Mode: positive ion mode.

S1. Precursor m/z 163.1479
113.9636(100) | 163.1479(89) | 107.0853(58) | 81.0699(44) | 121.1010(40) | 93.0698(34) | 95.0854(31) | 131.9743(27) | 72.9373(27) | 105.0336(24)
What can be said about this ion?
The ion is C12H19+. (p = 0.99). Observed at 6.7 min.
Annotated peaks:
163.1479 = C12H19+ precursor
121.1010 = C9H13+ (loss of C3H6)
107.0853 = C8H11+ (loss of C4H8)
95.0854 = C7H11+ (loss of C5H8)
93.0698 = C7H9+ (loss of C5H10)
81.0699 = C6H9+ (loss of C6H10)

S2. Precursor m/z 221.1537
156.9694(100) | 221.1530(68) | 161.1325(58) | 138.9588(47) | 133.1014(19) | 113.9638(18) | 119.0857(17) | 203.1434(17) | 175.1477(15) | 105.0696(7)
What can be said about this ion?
Likely formula C14H20O2 ([M+H]+, ion C14H21O2+). Observed at 6.4 min.

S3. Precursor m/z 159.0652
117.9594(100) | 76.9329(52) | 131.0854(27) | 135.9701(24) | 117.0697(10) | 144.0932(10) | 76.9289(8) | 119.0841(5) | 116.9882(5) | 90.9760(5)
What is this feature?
Reads as inorganic or metal-containing ion. (p = 0.80). Observed at 6.7 min.

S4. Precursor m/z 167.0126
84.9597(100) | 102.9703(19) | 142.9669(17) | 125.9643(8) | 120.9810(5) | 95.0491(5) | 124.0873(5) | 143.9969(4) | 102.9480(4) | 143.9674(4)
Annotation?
Reads as inorganic or metal-containing ion. (p = 0.80). Observed at 6.4 min.

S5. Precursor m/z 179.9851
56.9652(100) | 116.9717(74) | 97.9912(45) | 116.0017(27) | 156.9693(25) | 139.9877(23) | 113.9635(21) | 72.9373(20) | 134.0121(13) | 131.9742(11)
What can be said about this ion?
Reads as inorganic or metal-containing ion. (p = 0.80). Observed at 6.2 min.

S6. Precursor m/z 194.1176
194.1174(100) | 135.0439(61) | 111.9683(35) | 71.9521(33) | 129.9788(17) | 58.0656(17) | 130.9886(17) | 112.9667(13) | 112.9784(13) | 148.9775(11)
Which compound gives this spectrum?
Likely formula C11H16NO2 ([M]+, ion C11H16NO2+). Observed at 6.4 min.

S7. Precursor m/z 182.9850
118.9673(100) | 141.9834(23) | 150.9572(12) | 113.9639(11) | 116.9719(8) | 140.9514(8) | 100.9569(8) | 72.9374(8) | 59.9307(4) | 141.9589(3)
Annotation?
Reads as inorganic or metal-containing ion. (p = 0.80). Observed at 6.6 min.

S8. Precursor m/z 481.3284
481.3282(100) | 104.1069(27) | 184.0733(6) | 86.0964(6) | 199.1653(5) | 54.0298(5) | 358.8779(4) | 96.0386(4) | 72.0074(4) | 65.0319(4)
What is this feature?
Fragments with one fitting formula: 104.1069 C5H14NO+, 86.0964 C5H12N+, 72.0074 C2H2NO2+. Observed at 6.5 min.

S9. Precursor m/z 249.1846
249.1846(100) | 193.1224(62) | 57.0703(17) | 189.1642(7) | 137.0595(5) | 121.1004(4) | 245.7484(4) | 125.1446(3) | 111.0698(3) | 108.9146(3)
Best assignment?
[M+H]+ of C16H24O2, probably 3',5'-Bis(tert-butyl)-4'-hydroxyacetophenone, CC(=O)c1cc(C(C)(C)C)c(O)c(C(C)(C)C)c1. (p = 0.74). Observed at 6.3 min.
Candidates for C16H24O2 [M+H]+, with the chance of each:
3',5'-Bis(tert-butyl)-4'-hydroxyacetophenone, CC(=O)c1cc(C(C)(C)C)c(O)c(C(C)(C)C)c1 0.74
1-(3,5-ditert-butyl-2-hydroxyphenyl)ethanone, CC(=O)c1cc(C(C)(C)C)cc(C(C)(C)C)c1O 0.03
7-tert-butyl-2,2,8-trimethyl-3,4-dihydrochromen-6-ol, Cc1c2c(cc(O)c1C(C)(C)C)CCC(C)(C)O2 0.03
other 0.20
Annotated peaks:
249.1846 = C16H25O2+ precursor
193.1224 = C12H17O2+ (piece *c1cc(C(C)=O)cc(C(C)(C)C)c1O)
189.1642 = C14H21+ (loss of C2H4O2)
137.0595 = C8H9O2+
121.1004 = C9H13+
57.0703 = C4H9+ (piece *C(C)(C)C)

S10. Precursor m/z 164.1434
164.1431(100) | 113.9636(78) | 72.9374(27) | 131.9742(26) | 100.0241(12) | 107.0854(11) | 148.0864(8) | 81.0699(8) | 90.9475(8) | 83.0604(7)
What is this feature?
Reads as inorganic or metal-containing ion. This scan alone may not settle the call. (p = 0.78). Observed at 6.7 min.

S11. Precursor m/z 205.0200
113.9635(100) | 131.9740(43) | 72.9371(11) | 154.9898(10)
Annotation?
Reads as inorganic or metal-containing ion. (p = 0.80). Observed at 6.3 min.

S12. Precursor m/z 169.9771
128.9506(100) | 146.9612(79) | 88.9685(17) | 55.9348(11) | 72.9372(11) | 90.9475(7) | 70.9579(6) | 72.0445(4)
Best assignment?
Reads as inorganic or metal-containing ion. (p = 0.80). Observed at 6.2 min.

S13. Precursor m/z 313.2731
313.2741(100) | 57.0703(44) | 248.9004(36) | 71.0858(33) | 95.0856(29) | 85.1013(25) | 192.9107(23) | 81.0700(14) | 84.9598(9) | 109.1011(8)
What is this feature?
Tentatively the lipid MG 16:0 (C19H38O4, [M+H-H2O]+). (p = 0.52). Observed at 6.4 min.
Annotated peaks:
313.2741 = C19H37O3+ precursor
109.1011 = C8H13+
95.0856 = C7H11+
85.1013 = C6H13+
81.0700 = C6H9+
71.0858 = C5H11+
57.0703 = C4H9+

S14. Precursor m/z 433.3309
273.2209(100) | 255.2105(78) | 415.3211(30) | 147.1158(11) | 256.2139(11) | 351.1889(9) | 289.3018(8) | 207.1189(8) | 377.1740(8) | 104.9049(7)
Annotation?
[M+H]+ of C27H44O4; a weak lead is Barbourgenin, CC1C2C(CC3C4CCC5CC(O)CCC5(C)C4CCC32C)OC12CCC(CO)CO2 or something close to it. (p = 0.50). Observed at 6.4 min.
Candidates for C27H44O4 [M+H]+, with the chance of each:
Barbourgenin, CC1C2C(CC3C4CCC5CC(O)CCC5(C)C4CCC32C)OC12CCC(CO)CO2 0.05
CC1C2C(CC3C4CCC5CC(O)CCC5(C)C4CCC32C)OC12CCC(C)(O)CO2 0.05
CC1COC2(OC3CC4C5CCC6CC(O)CCC6(C)C5CCC4(C)C3C2C)C(O)C1 0.04
CC1COC(C2(O)OC3CC4C5CCC6CC(O)CCC6(C)C5CCC4(C)C3C2C)C1 0.03
other 0.83
Annotated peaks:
415.3211 = C27H43O3+ (loss of H2O)
273.2209 = C19H29O+
255.2105 = C19H27+
147.1158 = C11H15+

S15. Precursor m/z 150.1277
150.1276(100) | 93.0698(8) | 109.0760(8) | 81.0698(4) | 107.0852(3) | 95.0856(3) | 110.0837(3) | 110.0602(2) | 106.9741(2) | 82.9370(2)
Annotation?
The ion is C10H16N+. Observed at 6.6 min.

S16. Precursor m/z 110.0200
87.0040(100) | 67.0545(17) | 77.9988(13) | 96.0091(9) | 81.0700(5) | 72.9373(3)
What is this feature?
Likely magnesium adduct ion: MgC2H4N3O+. This scan alone may not settle the call. (p = 0.90). Observed at 6.7 min.

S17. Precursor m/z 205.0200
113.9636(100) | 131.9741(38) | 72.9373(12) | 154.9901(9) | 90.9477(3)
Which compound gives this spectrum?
Reads as inorganic or metal-containing ion. (p = 0.80). Observed at 6.6 min.

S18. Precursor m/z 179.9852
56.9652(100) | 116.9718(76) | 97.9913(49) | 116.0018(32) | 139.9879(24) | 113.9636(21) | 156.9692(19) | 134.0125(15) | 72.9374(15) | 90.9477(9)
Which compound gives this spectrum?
Reads as inorganic or metal-containing ion. (p = 0.80). Observed at 6.6 min.

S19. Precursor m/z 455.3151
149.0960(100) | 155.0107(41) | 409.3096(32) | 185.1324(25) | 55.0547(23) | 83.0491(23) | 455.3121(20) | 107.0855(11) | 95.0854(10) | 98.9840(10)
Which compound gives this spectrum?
Ion formula probably C29H43O4+. (p = 0.86). Observed at 6.5 min.
Candidates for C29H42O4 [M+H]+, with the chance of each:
CC1(C)CCC2(C(=O)O)CCC3C(=CC(=O)C4C3(C)CCC3C(C)(C)C(=O)CCC34C)C2C1 0.11
CC1C(=O)CCC2(C)C3=CC(=O)C4C5CC(C)(C)CCC5(C(=O)O)CCC4(C)C3(C)CCC12 0.04
other 0.85
Annotated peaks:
455.3121 = C29H43O4+ precursor
409.3096 = C28H41O2+ (loss of CH2O2)
185.1324 = C14H17+
149.0960 = C10H13O+
107.0855 = C8H11+
95.0854 = C7H11+
83.0491 = C5H7O+
55.0547 = C4H7+

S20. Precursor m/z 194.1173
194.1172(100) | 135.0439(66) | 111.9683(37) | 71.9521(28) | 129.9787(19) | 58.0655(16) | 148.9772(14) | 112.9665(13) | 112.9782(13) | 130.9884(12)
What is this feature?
Likely formula C11H16NO2 ([M]+, ion C11H16NO2+). Observed at 6.7 min.

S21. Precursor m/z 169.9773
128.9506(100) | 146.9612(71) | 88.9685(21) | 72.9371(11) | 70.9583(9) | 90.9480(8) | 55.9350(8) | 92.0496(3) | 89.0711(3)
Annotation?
Reads as inorganic or metal-containing ion. (p = 0.80). Observed at 6.5 min.

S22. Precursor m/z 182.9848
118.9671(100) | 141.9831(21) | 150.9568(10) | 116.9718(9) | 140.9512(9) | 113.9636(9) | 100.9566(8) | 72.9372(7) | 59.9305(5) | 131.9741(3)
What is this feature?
Reads as inorganic or metal-containing ion. (p = 0.80). Observed at 6.3 min.

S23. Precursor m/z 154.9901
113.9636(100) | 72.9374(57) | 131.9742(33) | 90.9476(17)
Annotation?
Reads as inorganic or metal-containing ion. (p = 0.80). Observed at 6.7 min.

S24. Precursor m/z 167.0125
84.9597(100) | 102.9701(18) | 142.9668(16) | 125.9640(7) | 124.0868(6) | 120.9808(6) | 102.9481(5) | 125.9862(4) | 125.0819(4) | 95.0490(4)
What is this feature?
Reads as inorganic or metal-containing ion. (p = 0.80). Observed at 6.8 min.

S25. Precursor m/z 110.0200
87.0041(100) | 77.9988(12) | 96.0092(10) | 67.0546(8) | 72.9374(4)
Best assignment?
Likely magnesium adduct ion: MgC2H4N3O+. This scan alone may not settle the call. (p = 0.90). Observed at 6.3 min.

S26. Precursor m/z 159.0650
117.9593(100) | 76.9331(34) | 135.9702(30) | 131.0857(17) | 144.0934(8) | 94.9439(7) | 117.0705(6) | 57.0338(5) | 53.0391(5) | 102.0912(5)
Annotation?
Reads as inorganic or metal-containing ion. This scan alone may not settle the call. (p = 0.78). Observed at 6.2 min.

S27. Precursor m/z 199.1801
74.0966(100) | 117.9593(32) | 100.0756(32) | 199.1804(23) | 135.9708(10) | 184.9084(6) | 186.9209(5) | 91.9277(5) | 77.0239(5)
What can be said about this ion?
Likely formula C11H22N2O ([M+H]+, ion C11H23N2O+). Likely class: Organic carbonic acids and derivatives. (p = 0.74). Observed at 6.7 min.
Candidates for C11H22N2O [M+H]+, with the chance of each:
3-cyclohexyl-1,1-diethylurea, CCN(CC)C(=O)NC1CCCCC1 0.49
other 0.51
Annotated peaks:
199.1804 = C11H23N2O+ precursor
100.0756 = C5H10NO+ (loss of C6H13N)
74.0966 = C4H12N+

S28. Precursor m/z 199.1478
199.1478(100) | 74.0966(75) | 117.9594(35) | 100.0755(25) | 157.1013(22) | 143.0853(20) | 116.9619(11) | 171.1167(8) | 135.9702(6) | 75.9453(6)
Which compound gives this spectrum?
The ion is C15H19+. This scan alone may not settle the call. Observed at 6.1 min.

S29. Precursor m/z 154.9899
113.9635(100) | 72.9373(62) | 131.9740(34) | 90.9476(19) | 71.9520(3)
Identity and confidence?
Reads as inorganic or metal-containing ion. (p = 0.80). Observed at 6.1 min.

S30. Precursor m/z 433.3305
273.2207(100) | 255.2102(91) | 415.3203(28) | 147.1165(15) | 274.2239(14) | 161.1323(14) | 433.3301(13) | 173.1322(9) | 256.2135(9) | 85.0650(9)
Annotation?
[M+H]+ of C27H44O4; a weak lead is Barbourgenin, CC1C2C(CC3C4CCC5CC(O)CCC5(C)C4CCC32C)OC12CCC(CO)CO2 or something close to it. (p = 0.50). Observed at 6.8 min.
Annotated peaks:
433.3301 = C27H45O4+ precursor
415.3203 = C27H43O3+ (loss of H2O)
273.2207 = C19H29O+
255.2102 = C19H27+
173.1322 = C13H17+
161.1323 = C12H17+
147.1165 = C11H15+
85.0650 = C5H9O+

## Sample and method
Source: Rattus
Mass spectrometer: Q Exactive
Preparation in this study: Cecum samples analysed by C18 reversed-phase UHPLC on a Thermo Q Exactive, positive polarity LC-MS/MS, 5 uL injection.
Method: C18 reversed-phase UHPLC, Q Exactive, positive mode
Material: cecum
Study: SEED - Rat Cecum
MassIVE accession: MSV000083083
